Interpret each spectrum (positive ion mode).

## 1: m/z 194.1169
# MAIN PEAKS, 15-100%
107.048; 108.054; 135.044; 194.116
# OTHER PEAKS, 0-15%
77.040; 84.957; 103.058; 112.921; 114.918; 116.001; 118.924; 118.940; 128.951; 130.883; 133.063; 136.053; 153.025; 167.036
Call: The ion is C11H16NO2+. A better scan would help confirm this. Estimated probability 0.98. Retention time: 259 s.
Fragment ions: 107.048 = C7H7O+ (C4H9NO lost); 135.044 = C8H7O2+ (C3H9N lost); 194.116 = C11H16NO2+ precursor

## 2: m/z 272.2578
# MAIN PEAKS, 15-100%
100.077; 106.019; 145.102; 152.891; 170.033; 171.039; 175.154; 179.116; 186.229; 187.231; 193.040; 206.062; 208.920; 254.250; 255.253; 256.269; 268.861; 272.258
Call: Ion formula probably C16H34NO2+. Much of the strong signal is not assigned to this ion. Retention time: 273 s.

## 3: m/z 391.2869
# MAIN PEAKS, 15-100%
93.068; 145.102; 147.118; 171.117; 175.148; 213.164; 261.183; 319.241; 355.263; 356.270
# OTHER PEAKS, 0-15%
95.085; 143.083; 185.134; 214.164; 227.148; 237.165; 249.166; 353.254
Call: The ion is C24H39O4+. Likely class: Steroids and steroid derivatives. A better scan would help confirm this. Estimated probability 0.95. Retention time: 291 s.
Fragment ions: 95.085 = C7H11+; 145.102 = C11H13+; 171.117 = C13H15+; 175.148 = C13H19+; 213.164 = C16H21+; 319.241 = C24H31+ (H8O4 lost); 355.263 = C24H35O2+ (2 H2O lost); 356.270 = C24H36O2+•

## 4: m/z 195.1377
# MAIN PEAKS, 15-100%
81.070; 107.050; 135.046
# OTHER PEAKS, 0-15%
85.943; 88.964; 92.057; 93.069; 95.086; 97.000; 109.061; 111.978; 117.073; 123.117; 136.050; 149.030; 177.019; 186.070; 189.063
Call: Likely formula C12H18O2 ([M+H]+, ion C12H19O2+). Much of the strong signal is not assigned to this ion. Retention time: 246 s.

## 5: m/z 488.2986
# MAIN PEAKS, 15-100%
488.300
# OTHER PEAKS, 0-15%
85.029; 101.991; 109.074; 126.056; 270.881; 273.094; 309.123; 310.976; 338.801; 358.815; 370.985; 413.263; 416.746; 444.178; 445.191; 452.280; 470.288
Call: Ion formula probably C26H43NNaO6+. Retention time: 255 s.

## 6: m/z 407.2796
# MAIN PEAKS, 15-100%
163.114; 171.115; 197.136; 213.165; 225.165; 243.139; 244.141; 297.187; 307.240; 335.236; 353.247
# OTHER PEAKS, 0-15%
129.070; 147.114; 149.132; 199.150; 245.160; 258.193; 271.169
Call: [M+H]+ of C24H38O5; a weak lead is 3-alpha-7-beta-12-keto, CC(CCC(=O)O)C1CCC2C3C(O)CC4CC(O)CCC4(C)C3CC(=O)C12C or something close to it. Retention time: 267 s.

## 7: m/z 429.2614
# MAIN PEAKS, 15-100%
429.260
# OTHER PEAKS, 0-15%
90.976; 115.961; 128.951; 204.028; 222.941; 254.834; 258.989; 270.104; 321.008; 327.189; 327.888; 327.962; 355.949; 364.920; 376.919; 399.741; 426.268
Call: Ion formula probably C24H38NaO5+. A better scan would help confirm this. Retention time: 266 s.

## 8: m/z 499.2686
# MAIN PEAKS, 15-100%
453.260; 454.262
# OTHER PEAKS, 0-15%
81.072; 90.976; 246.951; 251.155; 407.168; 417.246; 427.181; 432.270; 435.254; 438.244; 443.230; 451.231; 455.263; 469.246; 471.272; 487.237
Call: Ion formula probably C27H40NaO7+. A better scan would help confirm this. Estimated probability 0.78. Retention time: 297 s.
Fragment ions: 453.260 = C26H38NaO5+ (CH2O2 lost); 471.272 = C26H40NaO6+ (CO lost)

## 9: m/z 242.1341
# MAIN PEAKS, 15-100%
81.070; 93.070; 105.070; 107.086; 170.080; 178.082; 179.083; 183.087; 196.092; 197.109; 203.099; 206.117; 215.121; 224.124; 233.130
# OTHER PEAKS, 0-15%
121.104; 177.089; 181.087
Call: Precursor loses H2O to 224.124, C2H6O to 196.092. By mass alone: 107.086 C8H11+, 105.070 C8H9+, 93.070 C7H9+, 81.070 C6H9+. Formula: undetermined. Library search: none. Retention time: 296 s.

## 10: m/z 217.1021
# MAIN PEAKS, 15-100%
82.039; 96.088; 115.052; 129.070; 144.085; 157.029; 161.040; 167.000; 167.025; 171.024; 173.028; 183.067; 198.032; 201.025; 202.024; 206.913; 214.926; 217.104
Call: Precursor loses C4H8 to 161.040. By mass alone: 82.039 C3H4N3+. Formula: undetermined. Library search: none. Retention time: 264 s.

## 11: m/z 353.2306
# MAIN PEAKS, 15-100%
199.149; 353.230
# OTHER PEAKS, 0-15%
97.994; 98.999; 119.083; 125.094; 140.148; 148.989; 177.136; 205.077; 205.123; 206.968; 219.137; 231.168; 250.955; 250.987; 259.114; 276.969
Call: Ion formula probably C20H33O5+. A better scan would help confirm this. Retention time: 245 s.

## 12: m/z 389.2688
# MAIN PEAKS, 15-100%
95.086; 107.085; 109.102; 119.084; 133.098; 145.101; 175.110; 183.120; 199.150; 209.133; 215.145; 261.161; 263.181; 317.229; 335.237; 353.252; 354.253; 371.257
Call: The ion is C24H37O4+. Retention time: 266 s.

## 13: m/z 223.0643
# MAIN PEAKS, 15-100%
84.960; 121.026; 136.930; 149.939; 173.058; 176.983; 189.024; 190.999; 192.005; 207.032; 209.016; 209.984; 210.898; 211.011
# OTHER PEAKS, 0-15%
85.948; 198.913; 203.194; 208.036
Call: Ion formula probably C9H19S3+. A better scan would help confirm this. Much of the strong signal is not assigned to this ion. Retention time: 272 s.

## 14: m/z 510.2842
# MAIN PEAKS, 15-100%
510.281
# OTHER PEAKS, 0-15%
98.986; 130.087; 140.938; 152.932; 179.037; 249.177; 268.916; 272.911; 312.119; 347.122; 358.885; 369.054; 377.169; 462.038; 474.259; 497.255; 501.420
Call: Ion formula probably C28H41NNaO6+. Another ion of the same compound would help confirm this. Retention time: 256 s.

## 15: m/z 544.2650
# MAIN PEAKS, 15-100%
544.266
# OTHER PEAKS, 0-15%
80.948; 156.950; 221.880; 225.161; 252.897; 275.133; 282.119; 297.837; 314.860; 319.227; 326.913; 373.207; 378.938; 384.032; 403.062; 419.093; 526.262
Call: Ion formula probably C31H39NNaO6+. A better scan would help confirm this. Retention time: 287 s.

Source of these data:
Organism or sample type: Peptoniphilus sp. oral taxon 836
MS platform: maXis
Preparation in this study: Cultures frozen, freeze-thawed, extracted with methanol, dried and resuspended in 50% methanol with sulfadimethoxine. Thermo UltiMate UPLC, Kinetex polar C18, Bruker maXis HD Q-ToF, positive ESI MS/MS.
Material: bacterial culture
Time: 72 h anaerobic incubation
Method: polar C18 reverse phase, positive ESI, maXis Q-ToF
Medium: fecal culture medium with bile salts
Extract: methanol
Strain: Peptoniphilus sp. F0141
Data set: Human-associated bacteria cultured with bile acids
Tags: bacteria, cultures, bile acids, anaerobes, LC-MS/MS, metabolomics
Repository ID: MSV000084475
